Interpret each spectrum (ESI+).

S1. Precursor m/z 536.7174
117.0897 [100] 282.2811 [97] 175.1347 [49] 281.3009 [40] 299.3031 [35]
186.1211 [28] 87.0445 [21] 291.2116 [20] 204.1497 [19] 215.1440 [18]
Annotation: Low-mass fragments fit 87.0445 C4H7O2+. Formula: undetermined. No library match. Eluted at 519 s.

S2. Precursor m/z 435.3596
98.9839 [100](H4O4P+) 116.9940 [11] 433.2985 [7]
Annotation: [M+H]+ of C24H51O4P; best candidate, uncertain: Tris(2-ethylhexyl)phosphate, CCCCC(CC)COP(=O)(OCC(CC)CCCC)OCC(CC)CCCC. Class: Organic phosphoric acids and derivatives. A better scan would help confirm this. Estimated probability 0.62. Eluted at 525 s.
Possible structures for C24H51O4P [M+H]+ (probability): Tris(2-ethylhexyl)phosphate, CCCCC(CC)COP(=O)(OCC(CC)CCCC)OCC(CC)CCCC 0.62 | dodecyl dihexyl phosphate, CCCCCCCCCCCCOP(=O)(OCCCCCC)OCCCCCC 0.07 | trioctyl phosphate, CCCCCCCCOP(=O)(OCCCCCCCC)OCCCCCCCC 0.05 | didodecyl hydrogen phosphate, CCCCCCCCCCCCOP(=O)(O)OCCCCCCCCCCCC 0.03 | none of these 0.23

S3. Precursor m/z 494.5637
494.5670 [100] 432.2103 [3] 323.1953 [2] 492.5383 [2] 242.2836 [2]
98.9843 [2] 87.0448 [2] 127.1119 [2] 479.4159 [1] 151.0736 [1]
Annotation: Best ion formula, uncertain: C34H72N+. A better scan would help confirm this. Eluted at 528 s.

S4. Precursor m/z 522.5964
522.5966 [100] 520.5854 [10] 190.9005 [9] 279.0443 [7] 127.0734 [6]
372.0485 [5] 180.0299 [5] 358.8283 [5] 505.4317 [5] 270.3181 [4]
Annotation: Best ion formula, uncertain: C36H76N+. Eluted at 531 s.

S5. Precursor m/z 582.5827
582.5771 [100](precursor) 564.5719 [71](C37H74NO2+ (loss of H2O)) 298.3087 [37](C19H40NO+) 565.5798 [24] 284.2919 [19]
89.0557 [17] 299.3194 [15] 280.3015 [14] 240.8806 [11] 291.1202 [10]
Annotation: Likely the lipid Cer 37:0;O2 (C37H75NO3, [M+H]+). Estimated probability 0.75. Eluted at 533 s.

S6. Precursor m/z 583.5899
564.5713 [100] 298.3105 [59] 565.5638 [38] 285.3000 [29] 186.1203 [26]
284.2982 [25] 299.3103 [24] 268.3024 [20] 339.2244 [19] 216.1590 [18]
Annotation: Formula: undetermined. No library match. Eluted at 534 s.

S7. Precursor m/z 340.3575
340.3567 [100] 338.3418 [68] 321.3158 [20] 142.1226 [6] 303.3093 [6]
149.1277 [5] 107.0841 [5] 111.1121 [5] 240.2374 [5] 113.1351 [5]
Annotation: Best ion formula, uncertain: C22H46NO+. Eluted at 535 s.

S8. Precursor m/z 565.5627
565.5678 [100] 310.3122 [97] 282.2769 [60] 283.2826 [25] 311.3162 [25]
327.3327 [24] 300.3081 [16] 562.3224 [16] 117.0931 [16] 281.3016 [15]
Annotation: Best ion formula, uncertain: C36H73N2O2+. A better scan would help confirm this. Eluted at 538 s.

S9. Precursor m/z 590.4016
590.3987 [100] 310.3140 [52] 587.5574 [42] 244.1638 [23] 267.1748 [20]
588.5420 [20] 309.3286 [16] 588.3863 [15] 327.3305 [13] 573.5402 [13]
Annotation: Best ion formula, uncertain: C32H57NNaO7+. Another ion of the same compound would help confirm this. Eluted at 539 s.

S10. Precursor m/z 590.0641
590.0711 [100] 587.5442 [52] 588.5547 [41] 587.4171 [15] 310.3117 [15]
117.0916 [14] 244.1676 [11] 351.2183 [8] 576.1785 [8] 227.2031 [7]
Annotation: Likely inorganic or metal-containing ion. A better scan would help confirm this. Estimated probability 0.75. Eluted at 540 s.

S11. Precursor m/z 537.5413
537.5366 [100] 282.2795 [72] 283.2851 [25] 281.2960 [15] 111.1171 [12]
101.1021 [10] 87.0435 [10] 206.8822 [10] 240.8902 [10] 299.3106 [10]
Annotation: Low-mass fragments fit 111.1171 C8H15+, 87.0435 C4H7O2+. Formula: undetermined. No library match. Eluted at 541 s.

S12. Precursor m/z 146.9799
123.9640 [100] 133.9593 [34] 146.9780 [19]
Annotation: Likely inorganic or metal-containing ion. Estimated probability 0.80. Eluted at 548 s.

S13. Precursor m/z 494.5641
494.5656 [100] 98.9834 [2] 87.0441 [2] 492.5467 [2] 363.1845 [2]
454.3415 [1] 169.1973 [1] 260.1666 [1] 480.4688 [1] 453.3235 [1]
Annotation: Best ion formula, uncertain: C34H72N+. A better scan would help confirm this. Eluted at 549 s.

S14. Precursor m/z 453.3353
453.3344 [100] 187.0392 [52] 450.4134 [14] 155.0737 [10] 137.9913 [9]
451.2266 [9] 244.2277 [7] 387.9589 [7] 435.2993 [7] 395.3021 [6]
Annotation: Best ion formula, uncertain: C30H45O3+. A better scan would help confirm this. Eluted at 550 s.

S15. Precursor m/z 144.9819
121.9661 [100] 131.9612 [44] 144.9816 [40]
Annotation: Likely inorganic or metal-containing ion. Estimated probability 0.80. Eluted at 552 s.

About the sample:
Instrument: maXis
Study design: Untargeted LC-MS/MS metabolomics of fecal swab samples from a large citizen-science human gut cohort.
Run type: blank
Project: AmericanGut3K dataset
